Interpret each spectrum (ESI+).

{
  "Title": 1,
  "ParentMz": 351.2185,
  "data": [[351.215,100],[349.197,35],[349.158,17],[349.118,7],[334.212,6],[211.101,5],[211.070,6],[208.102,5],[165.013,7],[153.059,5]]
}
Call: Tentative composition C20H31O5+. A better scan would help confirm this. RT = 3.7 min

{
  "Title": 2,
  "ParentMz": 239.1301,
  "data": [[183.070,6],[167.109,7],[166.104,6],[164.076,5],[163.075,100,"C10H11O2+ loss of C3H8O2"],[163.051,12],[117.094,11],[105.030,16],[104.983,6],[89.039,6,"C7H5+ loss of C6H14O4"]]
}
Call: Likely formula C13H18O4 ([M+H]+, ion C13H19O4+). Likely class: Benzene and substituted derivatives. A better scan would help confirm this. (p = 0.90). RT = 5.2 min.
Possible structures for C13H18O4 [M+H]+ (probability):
  1-(2-hydroxypropoxy)propan-2-yl benzoate, CC(O)COCC(C)OC(=O)c1ccccc1, p=29%
  3-(3-hydroxypropoxy)propyl benzoate, O=C(OCCCOCCCO)c1ccccc1, p=10%
  2-(2-hydroxypropoxy)propyl benzoate, CC(O)COC(C)COC(=O)c1ccccc1, p=5%
  1-(1-hydroxypropan-2-yloxy)propan-2-yl benzoate, CC(CO)OCC(C)OC(=O)c1ccccc1, p=5%
  2-(1-hydroxypropan-2-yloxy)propyl benzoate, CC(CO)OC(C)COC(=O)c1ccccc1, p=3%
  none of these, p=48%

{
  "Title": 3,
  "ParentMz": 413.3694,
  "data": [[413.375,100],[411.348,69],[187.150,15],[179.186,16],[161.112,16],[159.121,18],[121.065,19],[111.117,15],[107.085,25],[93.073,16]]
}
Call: Small ions: 111.117 C8H15+. RT = 9.3 min

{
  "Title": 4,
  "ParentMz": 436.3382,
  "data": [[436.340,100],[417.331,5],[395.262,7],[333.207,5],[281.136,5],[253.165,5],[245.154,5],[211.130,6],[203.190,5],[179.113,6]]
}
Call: Composition C24H47NNaO4+; not identified further. This ion alone may not settle the call. RT = 7.4 min

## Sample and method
Sample origin: Homo sapiens
Acquired on: maXis
Preparation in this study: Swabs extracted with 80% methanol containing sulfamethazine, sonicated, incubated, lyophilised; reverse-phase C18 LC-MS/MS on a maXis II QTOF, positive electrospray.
Material: skin swab
Treatment: decomposition of donor body outdoors
Extract: 80% methanol
Method: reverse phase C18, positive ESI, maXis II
Clinical group: deceased
Data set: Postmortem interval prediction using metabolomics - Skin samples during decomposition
